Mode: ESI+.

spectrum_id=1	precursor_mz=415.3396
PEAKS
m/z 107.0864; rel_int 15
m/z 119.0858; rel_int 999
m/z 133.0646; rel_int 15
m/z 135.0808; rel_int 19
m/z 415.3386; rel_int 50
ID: Best ion formula, uncertain: C27H44NO2+. What was isolated is the M+1 isotope of that ion. The spectrum may be mixed. Elutes at 0.7 min. CE 30.

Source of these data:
Sample origin: Homo sapiens
Instrument: Thermo Q Exactive Orbitrap
Material: whole blood
Clinical group: maple syrup urine disease
Extract: methanol
Method: reversed-phase C18, positive mode
This injection: disease state: MSUD; sample source: Whole blood
Dataset: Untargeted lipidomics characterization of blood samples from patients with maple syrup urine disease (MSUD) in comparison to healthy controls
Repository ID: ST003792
